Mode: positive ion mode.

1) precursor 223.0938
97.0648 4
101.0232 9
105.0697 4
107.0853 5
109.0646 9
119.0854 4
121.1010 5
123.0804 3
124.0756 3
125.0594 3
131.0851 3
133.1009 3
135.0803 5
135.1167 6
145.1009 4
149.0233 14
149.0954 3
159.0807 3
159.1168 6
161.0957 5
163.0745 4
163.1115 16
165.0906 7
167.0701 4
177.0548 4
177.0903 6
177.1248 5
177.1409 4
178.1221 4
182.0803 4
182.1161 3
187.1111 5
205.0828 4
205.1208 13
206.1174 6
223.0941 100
Ion formula probably C10H16NaO4+. Eluted at 4.4 min.

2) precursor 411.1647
109.0647 28 C7H9O+
157.1013 29 C12H13+
173.0953 29 C12H13O+
189.0905 28 C12H13O2+
199.1113 30 C14H15O+
215.1066 29 C14H15O2+
227.1064 32 C15H15O2+
229.1222 28 C15H17O2+
241.1221 39 C16H17O2+
245.1167 30 C15H17O3+
255.1014 34
255.1380 32 C17H19O2+
257.1171 30 C16H17O3+
259.1325 31 C16H19O3+
269.1172 45 C17H17O3+
273.1124 41 C16H17O4+
283.0964 31 C17H15O4+
283.1328 52 C18H19O3+
287.1277 45 C17H19O4+
301.1075 39 C17H17O5+
301.1433 64 C18H21O4+
311.1276 48 C19H19O4+
315.1228 34 C18H19O5+ loss of C2H8O4
319.1177 32 C17H19O6+ loss of C3H8O3
329.1015 46 C18H17O6+ loss of C2H10O3
329.1387 89 C19H21O5+ loss of CH6O4
333.1338 36 C18H21O6+ loss of C2H6O3
347.1122 54 C18H19O7+ loss of C2H8O2
347.1493 95 C19H23O6+ loss of CH2O2 + H2O
357.1333 66 C20H21O6+ loss of 3 H2O
365.1193 34
365.1630 29
375.1448 100
393.1166 40
393.1579 69
411.1654 36 precursor
Ion formula C20H27O9+; adduct and structure open. Likely class: Prenol lipids. (p = 1.00). Eluted at 4.4 min.

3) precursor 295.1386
89.0597 3
101.0597 12 C5H9O2+
103.0753 5 C5H11O2+
117.0545 100 C5H9O3+
277.0807 9
Likely formula C12H22O8 ([M+H]+, ion C12H23O8+). (p = 0.87). Eluted at 4.4 min.
Possible structures for C12H22O8 [M+H]+ (probability): COC(=O)COCCOCCOCCOCC(=O)OC: 13%; COCC(=O)OCCOCCOCCOC(=O)COC: 8%; not listed: 79%

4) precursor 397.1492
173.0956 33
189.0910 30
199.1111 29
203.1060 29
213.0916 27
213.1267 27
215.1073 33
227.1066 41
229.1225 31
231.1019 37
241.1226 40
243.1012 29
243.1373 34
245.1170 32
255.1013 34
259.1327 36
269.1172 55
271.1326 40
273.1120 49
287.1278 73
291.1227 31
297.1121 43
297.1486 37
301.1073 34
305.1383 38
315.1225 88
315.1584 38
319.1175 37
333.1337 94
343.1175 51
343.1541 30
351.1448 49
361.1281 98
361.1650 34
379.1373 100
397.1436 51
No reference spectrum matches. Tentative formulas, best first: C19H25O9+ (score 0.95, explains 80%). If right, neutral C19H24O9, [M+H]+. Under C19H25O9+: main product ions: 361.1281 C19H21O7+, 343.1175 C19H19O6+, 333.1337 C18H21O6+, 319.1175 C17H19O6+, 315.1225 C18H19O5+, 305.1383 C17H21O5+, 301.1073 C17H17O5+, 297.1121 C18H17O4+, 291.1227 C16H19O5+, 287.1278 C17H19O4+, 273.1120 C16H17O4+, 271.1326 C17H19O3+, 269.1172 C17H17O3+, 259.1327 C16H19O3+, 255.1013 C16H15O3+, 245.1170 C15H17O3+, 243.1373 C16H19O2+, 243.1012 C15H15O3+, 241.1226 C16H17O2+, 231.1019 C14H15O3+, 229.1225 C15H17O2+, 227.1066 C15H15O2+, 215.1073 C14H15O2+, 213.1267 C15H17O+, 213.0916 C14H13O2+, 203.1060 C13H15O2+, 199.1111 C14H15O+, 189.0910 C12H13O2+, 173.0956 C12H13O+. Losses from the precursor: H2O to 379.1373, 2 H2O to 361.1281, 3 H2O to 343.1175, CH2O2 + H2O to 333.1337. Eluted at 4.4 min.

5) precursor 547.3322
87.0440 11 C4H7O2+
89.0597 100 C4H9O2+ (piece *CCOCCO)
131.0702 4
133.0858 61 C6H13O3+ (piece *CCOCCOCCO)
177.1120 14 C8H17O4+ (piece *CCOCCOCCOCCO)
[M+H]+ of C24H50O13, probably dodecaethylene glycol, OCCOCCOCCOCCOCCOCCOCCOCCOCCOCCOCCOCCO. (p = 0.84). Eluted at 4.4 min.
Possible structures for C24H50O13 [M+H]+ (probability): dodecaethylene glycol, OCCOCCOCCOCCOCCOCCOCCOCCOCCOCCOCCOCCO: 84%; not listed: 16%

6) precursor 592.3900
87.0441 15 C4H7O2+
89.0597 100 C4H9O2+
103.0389 26 C4H7O3+
131.0702 5 C6H11O3+
133.0857 83 C6H13O3+
177.1119 27 C8H17O4+
221.1382 5 C10H21O5+
547.3310 14 C24H51O13+ loss of C2H7N
592.3901 13 precursor
Likely formula C26H54O13 ([M+NH4]+, ion C26H58NO13+). (p = 0.76). Eluted at 4.4 min.
Possible structures for C26H54O13 [M+NH4]+ (probability): CCOCCOCCOCCOCCOCCOCCOCCOCCOCCOCCOCCOCCO: 43%; OCCOCCOCCOCCOCCOCCCCOCCOCCOCCOCCOCCOCCO: 5%; not listed: 52%

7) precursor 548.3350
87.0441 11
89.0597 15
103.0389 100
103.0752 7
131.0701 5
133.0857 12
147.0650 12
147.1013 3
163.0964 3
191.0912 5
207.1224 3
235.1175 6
[M+H]+ of C24H50O13, probably dodecaethylene glycol, OCCOCCOCCOCCOCCOCCOCCOCCOCCOCCOCCOCCO. Likely class: Organooxygen compounds. The selected precursor is its M+1 isotope peak. (p = 0.74). Eluted at 4.5 min.

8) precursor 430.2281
87.0440 4 C4H7O2+
89.0596 4
103.0389 45 C4H7O3+
103.0752 8 C5H11O2+
117.0545 100 C5H9O3+ (piece *CCOCC(=O)OC)
133.0858 3
147.0650 5 C6H11O4+
147.1014 3
161.0807 12 C7H13O4+ (piece *CCOCCOCC(=O)OC)
413.2016 3
430.2241 4 precursor
[M+NH4]+ of C17H32O11, probably COC(=O)COCCOCCOCCOCCOCCOCCOCC(=O)O. (p = 0.74). Eluted at 4.5 min.
Possible structures for C17H32O11 [M+NH4]+ (probability): COC(=O)COCCOCCOCCOCCOCCOCCOCC(=O)O: 74%; not listed: 26%

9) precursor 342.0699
144.0567 5
158.0725 100 C11H10O+•
159.0803 77 C11H11O+
160.0881 17 C11H12O+•
198.9750 21 C8H8BrO+
204.0780 43 C12H12O3+•
214.9700 12 C8H8BrO2+
236.9907 13 C11H10BrO+
255.0010 3
264.9857 6 C12H10BrO2+ loss of C3H11NO
282.9962 95 C12H12BrO3+ loss of C3H9N
342.0697 31 precursor
Ion formula probably C15H21BrNO3+. (p = 0.65). Eluted at 4.5 min.

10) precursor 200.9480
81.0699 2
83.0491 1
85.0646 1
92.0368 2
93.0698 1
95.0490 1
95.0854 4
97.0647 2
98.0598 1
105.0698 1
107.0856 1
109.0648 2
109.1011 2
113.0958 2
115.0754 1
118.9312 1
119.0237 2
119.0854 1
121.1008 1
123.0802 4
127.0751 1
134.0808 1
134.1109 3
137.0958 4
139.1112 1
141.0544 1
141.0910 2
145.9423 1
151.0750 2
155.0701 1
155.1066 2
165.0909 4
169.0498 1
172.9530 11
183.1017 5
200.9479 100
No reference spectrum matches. No formula scored well. Losses from the precursor: CO to 172.9530. Eluted at 4.5 min.

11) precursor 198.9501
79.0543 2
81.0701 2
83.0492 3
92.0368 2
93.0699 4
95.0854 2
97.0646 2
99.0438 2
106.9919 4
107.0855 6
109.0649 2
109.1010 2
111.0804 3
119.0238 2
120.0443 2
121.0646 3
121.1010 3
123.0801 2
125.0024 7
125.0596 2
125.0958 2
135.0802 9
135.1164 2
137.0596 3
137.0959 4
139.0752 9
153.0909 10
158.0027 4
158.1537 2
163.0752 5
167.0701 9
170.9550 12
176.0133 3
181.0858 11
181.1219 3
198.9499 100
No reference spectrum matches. No formula scored well. Losses from the precursor: CO to 170.9550. Eluted at 4.5 min.

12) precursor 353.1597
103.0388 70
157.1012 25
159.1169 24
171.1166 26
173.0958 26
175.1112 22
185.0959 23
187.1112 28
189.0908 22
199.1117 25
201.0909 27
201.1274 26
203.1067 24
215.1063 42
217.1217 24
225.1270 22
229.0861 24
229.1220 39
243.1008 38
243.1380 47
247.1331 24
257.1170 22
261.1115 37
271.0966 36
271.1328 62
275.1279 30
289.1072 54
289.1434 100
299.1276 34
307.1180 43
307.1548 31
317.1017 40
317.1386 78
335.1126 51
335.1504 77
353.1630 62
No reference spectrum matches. No formula scored well. Losses from the precursor: 2 H2O to 317.1386, C2H6O to 307.1180, 3 H2O to 299.1276, CH2O2 + H2O to 289.1434. Small ions: 171.1166 C13H15+, 159.1169 C12H15+, 157.1012 C12H13+, 103.0388 C4H7O3+. Eluted at 4.5 min.

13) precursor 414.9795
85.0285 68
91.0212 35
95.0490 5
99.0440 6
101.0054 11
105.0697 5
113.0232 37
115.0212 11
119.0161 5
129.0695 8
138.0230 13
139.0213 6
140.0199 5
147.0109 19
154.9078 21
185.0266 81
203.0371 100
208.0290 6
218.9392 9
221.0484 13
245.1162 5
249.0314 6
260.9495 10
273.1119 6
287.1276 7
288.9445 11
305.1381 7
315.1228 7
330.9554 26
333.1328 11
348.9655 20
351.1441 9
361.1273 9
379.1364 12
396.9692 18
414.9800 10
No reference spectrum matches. No formula scored well. Losses from the precursor: H2O to 396.9692. Small ions: 129.0695 C10H9+, 113.0232 C5H5O3+, 105.0697 C8H9+, 99.0440 C5H7O2+, 95.0490 C6H7O+, 85.0285 C4H5O2+. Eluted at 4.6 min.

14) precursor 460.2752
87.0440 3
89.0597 32 C4H9O2+ (piece *CCOCCO)
117.0545 100 C5H9O3+
133.0858 25 C6H13O3+ (piece *CCOCCOCCO)
161.0807 11 C7H13O4+
177.1119 8 C8H17O4+ (piece *CCOCCOCCOCCO)
443.2484 7 C19H39O11+ loss of NH3
[M+NH4]+ of C19H38O11, probably COC(=O)COCCOCCOCCOCCOCCOCCOCCOCCO. (p = 0.74). Eluted at 4.6 min.
Possible structures for C19H38O11 [M+NH4]+ (probability): COC(=O)COCCOCCOCCOCCOCCOCCOCCOCCO: 74%; O=C(O)CCOCCOCCOCCOCCOCCOCCOCCOCCO: 5%; not listed: 21%

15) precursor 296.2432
89.0597 23 C4H9O2+
107.0855 6 C8H11+
109.0648 7 C7H9O+
117.0546 26 C5H9O3+
117.0909 81 C6H13O2+
121.1010 7 C9H13+
131.0699 7 C6H11O3+
133.0856 10 C6H13O3+
161.0809 8 C7H13O4+
175.1326 19
190.1225 6
191.1066 8
196.1690 6 C12H22NO+
204.1029 7
206.1180 7
218.0822 8
218.1182 8
219.1018 6
222.1488 10
232.0999 8
232.1344 6
236.1280 7
246.1122 7
250.1077 10
250.1430 14
251.1851 100 C12H27O5+ loss of C2H7N
255.1224 6
260.1294 10
261.1118 8
264.0870 6
264.1227 20
278.1029 21
278.1392 35
278.1756 12
278.2117 10
279.1207 13
[M+NH4]+ of C14H30O5; best candidate, uncertain: CCOCC(C)OCC(C)OCC(C)OCC(C)O. A better scan would help confirm this. (p = 0.57). Eluted at 4.6 min.
Possible structures for C14H30O5 [M+NH4]+ (probability): CCOCC(C)OCC(C)OCC(C)OCC(C)O: 57%; 2-[2-[2-(2-ethoxypropoxy)propoxy]propoxy]propan-1-ol, CCOC(C)COC(C)COC(C)COC(C)CO: 5%; not listed: 38%

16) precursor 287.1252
81.0700 8 C6H9+
83.0856 8 C6H11+
95.0854 9 C7H11+
97.0649 9 C6H9O+
98.9841 100
101.0959 12 C6H13O+
105.0697 9 C8H9+
109.0648 10 C7H9O+
113.0596 8 C6H9O2+
121.1012 9 C9H13+
123.0803 9 C8H11O+
124.9999 11
125.0595 9 C7H9O2+
135.0809 11 C9H11O+
143.0103 58 C7H4NaO2+
145.1010 9 C11H13+
149.0957 10 C10H13O+
161.0958 9 C11H13O+
163.0753 12 C10H11O2+
165.0910 8 C10H13O2+
167.0703 9 C9H11O3+
177.0909 14 C11H13O2+
181.0860 11 C10H13O3+
187.0364 46 C9H8NaO3+
191.0701 11 C11H11O3+ loss of C4H9NaO
195.1023 12 C11H15O3+ loss of C4H5NaO
205.0860 13 C12H13O3+ loss of C3H7NaO
205.1216 13 C13H17O2+ loss of C2H3NaO2
209.0808 12 C11H13O4+ loss of C4H7Na
215.1252 27
223.0959 17 C12H15O4+ loss of C3H5Na
223.1317 9
233.1166 9 C14H17O3+ loss of CH3NaO
241.1037 8
251.0916 9
251.1275 15 C14H19O4+ loss of CHNa
Ion formula probably C15H20NaO4+. (p = 0.68). Eluted at 4.6 min.

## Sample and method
Source given for the study: environmental samples
Acquired on: Q Exactive
Preparation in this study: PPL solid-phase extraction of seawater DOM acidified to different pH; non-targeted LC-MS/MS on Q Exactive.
Material: seawater dissolved organic matter
Setting: coastal pier, seawater
Treatment: sample pH 5 before extraction
Extract: PPL solid-phase extraction at pH 5
Dataset: Non-targted LC-MS/MS of SIO Pier DOM samples pH-opti
